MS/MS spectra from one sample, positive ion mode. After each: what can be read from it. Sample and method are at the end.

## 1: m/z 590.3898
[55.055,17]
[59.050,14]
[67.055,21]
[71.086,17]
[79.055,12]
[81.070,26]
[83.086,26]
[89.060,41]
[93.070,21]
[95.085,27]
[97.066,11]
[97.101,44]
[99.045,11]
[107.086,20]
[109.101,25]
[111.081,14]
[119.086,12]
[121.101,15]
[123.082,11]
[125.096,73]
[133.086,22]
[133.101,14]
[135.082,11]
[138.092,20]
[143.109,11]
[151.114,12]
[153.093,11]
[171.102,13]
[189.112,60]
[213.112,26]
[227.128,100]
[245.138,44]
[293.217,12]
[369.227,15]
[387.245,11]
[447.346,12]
Fragments with one fitting formula: 133.101 C10H13+, 121.101 C9H13+, 119.086 C9H11+, 109.101 C8H13+, 107.086 C8H11+, 99.045 C5H7O2+, 97.101 C7H13+, 97.066 C6H9O+, 95.085 C7H11+, 93.070 C7H9+, 89.060 C4H9O2+, 83.086 C6H11+, 81.070 C6H9+, 79.055 C6H7+, 71.086 C5H11+, 67.055 C5H7+, 59.050 C3H7O+, 55.055 C4H7+. Tentative formulas, best first: C30H56NO10+, score 0.26. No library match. Elutes at 300 s.

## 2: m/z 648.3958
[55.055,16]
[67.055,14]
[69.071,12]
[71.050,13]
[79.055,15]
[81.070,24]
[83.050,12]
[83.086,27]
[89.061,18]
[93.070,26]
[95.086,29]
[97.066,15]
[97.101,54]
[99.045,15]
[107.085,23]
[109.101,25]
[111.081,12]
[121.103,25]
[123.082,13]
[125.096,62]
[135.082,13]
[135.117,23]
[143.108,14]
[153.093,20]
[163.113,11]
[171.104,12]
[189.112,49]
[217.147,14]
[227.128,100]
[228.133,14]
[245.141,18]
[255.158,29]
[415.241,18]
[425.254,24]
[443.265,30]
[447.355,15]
Fragments with one fitting formula: 163.113 C11H15O+, 135.117 C10H15+, 111.081 C7H11O+, 109.101 C8H13+, 107.085 C8H11+, 99.045 C5H7O2+, 97.101 C7H13+, 97.066 C6H9O+, 95.086 C7H11+, 93.070 C7H9+, 89.061 C4H9O2+, 83.086 C6H11+, 81.070 C6H9+, 79.055 C6H7+, 71.050 C4H7O+, 69.071 C5H9+, 67.055 C5H7+, 55.055 C4H7+. Tentative formulas, best first: C32H58NO12+, score 0.25. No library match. Elutes at 300 s.

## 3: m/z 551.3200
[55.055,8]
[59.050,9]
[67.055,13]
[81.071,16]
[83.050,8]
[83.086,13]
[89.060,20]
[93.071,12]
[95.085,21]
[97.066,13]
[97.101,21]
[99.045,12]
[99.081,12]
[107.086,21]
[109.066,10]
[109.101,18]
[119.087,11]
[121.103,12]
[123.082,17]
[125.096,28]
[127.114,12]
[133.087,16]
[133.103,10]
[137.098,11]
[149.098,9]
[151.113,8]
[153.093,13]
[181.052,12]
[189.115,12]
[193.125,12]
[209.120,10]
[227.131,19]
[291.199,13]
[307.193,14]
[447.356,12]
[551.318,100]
Fragments with one fitting formula: 151.113 C10H15O+, 109.101 C8H13+, 109.066 C7H9O+, 107.086 C8H11+, 99.081 C6H11O+, 99.045 C5H7O2+, 97.101 C7H13+, 97.066 C6H9O+, 95.085 C7H11+, 93.071 C7H9+, 89.060 C4H9O2+, 83.086 C6H11+, 81.071 C6H9+, 67.055 C5H7+, 59.050 C3H7O+, 55.055 C4H7+. No formula scored well. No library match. Elutes at 301 s.

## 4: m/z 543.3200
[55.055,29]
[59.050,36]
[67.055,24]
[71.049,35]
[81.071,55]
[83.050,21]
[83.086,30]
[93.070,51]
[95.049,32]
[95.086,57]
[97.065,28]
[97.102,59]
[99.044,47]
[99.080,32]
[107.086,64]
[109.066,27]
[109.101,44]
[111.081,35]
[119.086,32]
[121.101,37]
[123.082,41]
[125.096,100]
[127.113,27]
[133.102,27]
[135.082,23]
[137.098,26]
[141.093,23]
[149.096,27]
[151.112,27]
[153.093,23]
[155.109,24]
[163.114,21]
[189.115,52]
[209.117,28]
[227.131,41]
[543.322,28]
Best ion formula, uncertain: C27H48N2O7P+. Another ion of the same compound would help confirm this. Elutes at 301 s.
Peak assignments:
- 543.322: C27H48N2O7P+ (precursor)
- 209.117: C12H17O3+
- 151.112: C10H15O+
- 149.096: C10H13O+
- 133.102: C10H13+
- 121.101: C9H13+
- 119.086: C9H11+
- 111.081: C7H11O+
- 109.101: C8H13+
- 109.066: C7H9O+
- 107.086: C8H11+
- 99.080: C6H11O+
- 99.044: C5H7O2+
- 97.102: C7H13+
- 97.065: C6H9O+
- 95.086: C7H11+
- 95.049: C6H7O+
- 93.070: C7H9+
- 83.086: C6H11+
- 83.050: C5H7O+
- 81.071: C6H9+
- 71.049: C4H7O+
- 67.055: C5H7+
- 59.050: C3H7O+
- 55.055: C4H7+

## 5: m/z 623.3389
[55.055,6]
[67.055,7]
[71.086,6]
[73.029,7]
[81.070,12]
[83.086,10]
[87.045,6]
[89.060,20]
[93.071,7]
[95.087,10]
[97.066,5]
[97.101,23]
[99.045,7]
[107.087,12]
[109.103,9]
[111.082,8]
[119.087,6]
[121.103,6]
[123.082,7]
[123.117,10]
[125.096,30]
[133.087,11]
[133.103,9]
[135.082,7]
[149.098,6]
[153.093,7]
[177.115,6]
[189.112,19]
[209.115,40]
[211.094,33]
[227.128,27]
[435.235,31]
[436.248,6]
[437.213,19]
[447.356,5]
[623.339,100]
Likely formula C31H52O11 ([M+Na]+, ion C31H52NaO11+). This scan alone may not settle the call. Elutes at 301 s.
Peak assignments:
- 623.339: C31H52NaO11+ (precursor)
- 437.213: C21H34NaO8+
- 227.128: C12H19O4+
- 211.094: C9H16NaO4+
- 209.115: C10H18NaO3+
- 189.112: C9H17O4+
- 133.087: C6H13O3+
- 123.117: C9H15+
- 107.087: C8H11+
- 99.045: C5H7O2+
- 97.101: C7H13+
- 97.066: C6H9O+
- 95.087: C7H11+
- 93.071: C7H9+
- 89.060: C4H9O2+
- 87.045: C4H7O2+
- 83.086: C6H11+
- 81.070: C6H9+
- 73.029: C3H5O2+
- 71.086: C5H11+
- 67.055: C5H7+
- 55.055: C4H7+

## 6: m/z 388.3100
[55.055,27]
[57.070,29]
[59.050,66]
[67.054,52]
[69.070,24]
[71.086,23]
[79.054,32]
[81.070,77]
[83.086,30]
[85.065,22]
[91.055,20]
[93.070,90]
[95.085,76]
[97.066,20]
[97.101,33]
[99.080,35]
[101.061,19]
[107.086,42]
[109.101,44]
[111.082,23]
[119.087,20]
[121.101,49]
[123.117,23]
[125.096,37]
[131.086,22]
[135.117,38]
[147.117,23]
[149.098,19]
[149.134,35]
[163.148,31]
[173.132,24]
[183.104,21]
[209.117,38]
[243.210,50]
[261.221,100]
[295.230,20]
Fragments with one fitting formula: 163.148 C12H19+, 147.117 C11H15+, 135.117 C10H15+, 131.086 C10H11+, 123.117 C9H15+, 121.101 C9H13+, 111.082 C7H11O+, 109.101 C8H13+, 107.086 C8H11+, 101.061 C5H9O2+, 97.101 C7H13+, 97.066 C6H9O+, 95.085 C7H11+, 93.070 C7H9+, 91.055 C7H7+, 83.086 C6H11+, 81.070 C6H9+, 79.054 C6H7+, 71.086 C5H11+, 69.070 C5H9+, 67.054 C5H7+, 59.050 C3H7O+, 57.070 C4H9+, 55.055 C4H7+. No formula scored well. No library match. Elutes at 301 s.

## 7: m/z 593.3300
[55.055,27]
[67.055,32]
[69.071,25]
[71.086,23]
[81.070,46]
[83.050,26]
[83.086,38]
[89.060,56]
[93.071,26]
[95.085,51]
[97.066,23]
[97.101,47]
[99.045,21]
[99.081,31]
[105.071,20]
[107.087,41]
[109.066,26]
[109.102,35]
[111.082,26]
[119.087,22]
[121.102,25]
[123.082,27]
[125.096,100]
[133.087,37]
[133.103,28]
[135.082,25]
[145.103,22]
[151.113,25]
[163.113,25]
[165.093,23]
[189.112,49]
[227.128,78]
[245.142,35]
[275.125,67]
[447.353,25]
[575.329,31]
Likely formula C30H50O10 ([M+Na]+, ion C30H50NaO10+). Another ion of the same compound would help confirm this. Elutes at 302 s.
Peak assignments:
- 275.125: C14H20NaO4+
- 227.128: C12H19O4+
- 189.112: C9H17O4+
- 121.102: C9H13+
- 119.087: C9H11+
- 111.082: C7H11O+
- 109.102: C8H13+
- 109.066: C7H9O+
- 107.087: C8H11+
- 105.071: C8H9+
- 99.081: C6H11O+
- 99.045: C5H7O2+
- 97.101: C7H13+
- 97.066: C6H9O+
- 95.085: C7H11+
- 93.071: C7H9+
- 89.060: C4H9O2+
- 83.086: C6H11+
- 83.050: C5H7O+
- 81.070: C6H9+
- 71.086: C5H11+
- 69.071: C5H9+
- 67.055: C5H7+
- 55.055: C4H7+

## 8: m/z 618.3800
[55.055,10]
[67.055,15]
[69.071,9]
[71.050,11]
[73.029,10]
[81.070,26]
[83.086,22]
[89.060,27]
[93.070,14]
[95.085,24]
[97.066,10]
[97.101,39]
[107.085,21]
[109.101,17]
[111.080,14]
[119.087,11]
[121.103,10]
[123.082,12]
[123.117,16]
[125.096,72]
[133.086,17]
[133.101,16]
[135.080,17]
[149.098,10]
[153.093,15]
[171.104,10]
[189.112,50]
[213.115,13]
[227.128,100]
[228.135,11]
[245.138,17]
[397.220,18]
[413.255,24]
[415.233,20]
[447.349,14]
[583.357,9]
Best ion formula, uncertain: C31H56NO11+. Elutes at 302 s.
Peak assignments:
- 447.349: C28H47O4+
- 415.233: C21H35O8+
- 413.255: C22H37O7+
- 397.220: C21H33O7+
- 245.138: C12H21O5+
- 227.128: C12H19O4+
- 189.112: C9H17O4+
- 135.080: C9H11O+
- 133.101: C10H13+
- 133.086: C6H13O3+
- 123.117: C9H15+
- 111.080: C7H11O+
- 109.101: C8H13+
- 107.085: C8H11+
- 97.101: C7H13+
- 97.066: C6H9O+
- 95.085: C7H11+
- 93.070: C7H9+
- 89.060: C4H9O2+
- 83.086: C6H11+
- 81.070: C6H9+
- 73.029: C3H5O2+
- 71.050: C4H7O+
- 69.071: C5H9+
- 67.055: C5H7+
- 55.055: C4H7+

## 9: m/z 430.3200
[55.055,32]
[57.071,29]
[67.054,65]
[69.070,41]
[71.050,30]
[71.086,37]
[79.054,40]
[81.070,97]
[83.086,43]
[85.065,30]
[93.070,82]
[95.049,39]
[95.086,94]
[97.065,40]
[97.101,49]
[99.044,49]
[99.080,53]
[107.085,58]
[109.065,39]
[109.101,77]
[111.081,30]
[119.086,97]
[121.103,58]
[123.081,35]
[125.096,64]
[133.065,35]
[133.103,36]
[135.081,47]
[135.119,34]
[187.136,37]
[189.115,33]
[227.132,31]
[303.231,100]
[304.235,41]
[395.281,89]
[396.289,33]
Mass differences fit H2O + NH3 to 395.281. Fragments with one fitting formula: 119.086 C9H11+, 111.081 C7H11O+, 109.101 C8H13+, 107.085 C8H11+, 97.101 C7H13+, 95.086 C7H11+, 93.070 C7H9+, 85.065 C5H9O+, 83.086 C6H11+, 81.070 C6H9+, 79.054 C6H7+, 71.086 C5H11+, 71.050 C4H7O+, 69.070 C5H9+, 67.054 C5H7+, 57.071 C4H9+, 55.055 C4H7+. No formula scored well. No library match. Elutes at 302 s.

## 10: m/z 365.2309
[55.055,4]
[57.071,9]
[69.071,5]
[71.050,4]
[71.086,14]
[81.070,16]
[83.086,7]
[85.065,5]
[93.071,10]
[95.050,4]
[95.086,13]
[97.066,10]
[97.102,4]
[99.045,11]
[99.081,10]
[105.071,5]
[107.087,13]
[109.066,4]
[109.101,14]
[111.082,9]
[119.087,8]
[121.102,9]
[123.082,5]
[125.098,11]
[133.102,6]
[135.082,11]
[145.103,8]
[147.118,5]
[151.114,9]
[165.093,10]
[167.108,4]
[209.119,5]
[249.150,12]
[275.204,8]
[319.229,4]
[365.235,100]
Fragments with one fitting formula: 133.102 C10H13+, 121.102 C9H13+, 119.087 C9H11+, 111.082 C7H11O+, 109.101 C8H13+, 109.066 C7H9O+, 107.087 C8H11+, 105.071 C8H9+, 99.081 C6H11O+, 99.045 C5H7O2+, 97.102 C7H13+, 97.066 C6H9O+, 95.086 C7H11+, 95.050 C6H7O+, 93.071 C7H9+, 83.086 C6H11+, 81.070 C6H9+, 71.086 C5H11+, 71.050 C4H7O+, 69.071 C5H9+, 57.071 C4H9+, 55.055 C4H7+. No formula scored well. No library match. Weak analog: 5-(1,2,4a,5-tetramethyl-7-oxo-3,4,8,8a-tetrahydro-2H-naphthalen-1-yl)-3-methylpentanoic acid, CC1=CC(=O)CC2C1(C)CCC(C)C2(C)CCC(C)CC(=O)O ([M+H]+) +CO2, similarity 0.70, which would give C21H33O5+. Elutes at 302 s.

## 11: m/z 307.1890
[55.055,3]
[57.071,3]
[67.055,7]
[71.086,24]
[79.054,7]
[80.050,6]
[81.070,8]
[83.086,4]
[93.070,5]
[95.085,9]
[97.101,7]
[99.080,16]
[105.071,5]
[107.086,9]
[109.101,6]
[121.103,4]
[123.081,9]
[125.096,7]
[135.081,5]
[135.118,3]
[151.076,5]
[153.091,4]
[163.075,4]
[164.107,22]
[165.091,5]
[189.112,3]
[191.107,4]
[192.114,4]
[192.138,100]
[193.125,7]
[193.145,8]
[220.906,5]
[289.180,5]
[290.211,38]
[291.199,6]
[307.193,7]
Best ion formula, uncertain: C18H27O4+. This scan alone may not settle the call. Much of the strong signal is not assigned to this ion. Elutes at 302 s.

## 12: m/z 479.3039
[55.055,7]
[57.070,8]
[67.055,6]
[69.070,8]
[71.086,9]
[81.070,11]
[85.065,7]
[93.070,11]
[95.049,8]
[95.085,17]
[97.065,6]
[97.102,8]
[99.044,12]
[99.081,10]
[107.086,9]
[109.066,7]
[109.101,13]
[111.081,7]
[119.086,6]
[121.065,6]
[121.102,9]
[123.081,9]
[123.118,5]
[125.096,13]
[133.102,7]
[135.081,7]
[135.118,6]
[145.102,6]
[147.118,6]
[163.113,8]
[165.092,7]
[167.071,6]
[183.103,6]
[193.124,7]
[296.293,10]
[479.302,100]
Fragments with one fitting formula: 165.092 C10H13O2+, 163.113 C11H15O+, 147.118 C11H15+, 145.102 C11H13+, 135.118 C10H15+, 135.081 C9H11O+, 133.102 C10H13+, 123.118 C9H15+, 121.102 C9H13+, 119.086 C9H11+, 109.101 C8H13+, 109.066 C7H9O+, 107.086 C8H11+, 97.102 C7H13+, 95.085 C7H11+, 93.070 C7H9+, 81.070 C6H9+, 71.086 C5H11+, 69.070 C5H9+, 67.055 C5H7+, 57.070 C4H9+, 55.055 C4H7+. Tentative formulas, best first: C24H47O7S+, score 0.24. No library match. Elutes at 303 s.

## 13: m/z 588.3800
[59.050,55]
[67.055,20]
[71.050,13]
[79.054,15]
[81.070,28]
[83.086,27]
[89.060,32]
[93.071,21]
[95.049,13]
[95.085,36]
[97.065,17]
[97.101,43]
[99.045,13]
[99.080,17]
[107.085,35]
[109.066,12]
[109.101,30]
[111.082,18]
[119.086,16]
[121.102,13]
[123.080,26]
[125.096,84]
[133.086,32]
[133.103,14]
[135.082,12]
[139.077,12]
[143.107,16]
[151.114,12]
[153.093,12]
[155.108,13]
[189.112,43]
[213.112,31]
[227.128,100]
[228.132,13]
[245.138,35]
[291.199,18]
Fragments with one fitting formula: 121.102 C9H13+, 119.086 C9H11+, 111.082 C7H11O+, 109.101 C8H13+, 109.066 C7H9O+, 107.085 C8H11+, 99.045 C5H7O2+, 97.101 C7H13+, 95.085 C7H11+, 93.071 C7H9+, 89.060 C4H9O2+, 83.086 C6H11+, 81.070 C6H9+, 79.054 C6H7+, 71.050 C4H7O+, 67.055 C5H7+, 59.050 C3H7O+. No formula scored well. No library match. Elutes at 303 s.

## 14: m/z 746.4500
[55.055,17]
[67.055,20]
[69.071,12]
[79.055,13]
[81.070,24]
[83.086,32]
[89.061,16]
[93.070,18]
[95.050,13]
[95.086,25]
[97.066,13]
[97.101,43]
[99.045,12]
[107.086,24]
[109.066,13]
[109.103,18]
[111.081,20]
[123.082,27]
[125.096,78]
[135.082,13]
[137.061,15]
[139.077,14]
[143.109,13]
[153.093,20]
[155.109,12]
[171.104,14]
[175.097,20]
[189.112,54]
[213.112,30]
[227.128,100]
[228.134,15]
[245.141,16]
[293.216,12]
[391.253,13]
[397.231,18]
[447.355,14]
Fragments with one fitting formula: 109.066 C7H9O+, 107.086 C8H11+, 99.045 C5H7O2+, 97.101 C7H13+, 97.066 C6H9O+, 95.086 C7H11+, 95.050 C6H7O+, 93.070 C7H9+, 89.061 C4H9O2+, 83.086 C6H11+, 81.070 C6H9+, 79.055 C6H7+, 69.071 C5H9+, 67.055 C5H7+, 55.055 C4H7+. No formula scored well. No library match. Elutes at 304 s.

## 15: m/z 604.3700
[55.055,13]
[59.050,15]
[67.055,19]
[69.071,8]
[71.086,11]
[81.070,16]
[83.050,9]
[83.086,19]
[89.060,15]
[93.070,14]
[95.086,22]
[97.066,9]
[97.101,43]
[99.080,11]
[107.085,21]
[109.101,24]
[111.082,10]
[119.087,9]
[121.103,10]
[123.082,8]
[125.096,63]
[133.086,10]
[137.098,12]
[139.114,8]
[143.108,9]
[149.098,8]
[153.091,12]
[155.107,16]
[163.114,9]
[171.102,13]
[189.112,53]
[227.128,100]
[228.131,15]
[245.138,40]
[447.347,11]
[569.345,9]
Best ion formula, uncertain: C30H54NO11+. Elutes at 304 s.
Peak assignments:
- 447.347: C28H47O4+
- 245.138: C12H21O5+
- 227.128: C12H19O4+
- 189.112: C9H17O4+
- 171.102: C9H15O3+
- 155.107: C9H15O2+
- 153.091: C9H13O2+
- 133.086: C6H13O3+
- 119.087: C9H11+
- 111.082: C7H11O+
- 109.101: C8H13+
- 107.085: C8H11+
- 99.080: C6H11O+
- 97.101: C7H13+
- 97.066: C6H9O+
- 95.086: C7H11+
- 93.070: C7H9+
- 89.060: C4H9O2+
- 83.086: C6H11+
- 83.050: C5H7O+
- 81.070: C6H9+
- 71.086: C5H11+
- 69.071: C5H9+
- 67.055: C5H7+
- 59.050: C3H7O+
- 55.055: C4H7+

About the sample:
Species: Homo sapiens
MS platform: Q Exactive
Preparation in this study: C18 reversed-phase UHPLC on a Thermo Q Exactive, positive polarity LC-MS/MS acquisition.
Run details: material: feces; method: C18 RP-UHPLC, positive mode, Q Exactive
Data set: ONR HumanStudy
Keywords: Sleep
MassIVE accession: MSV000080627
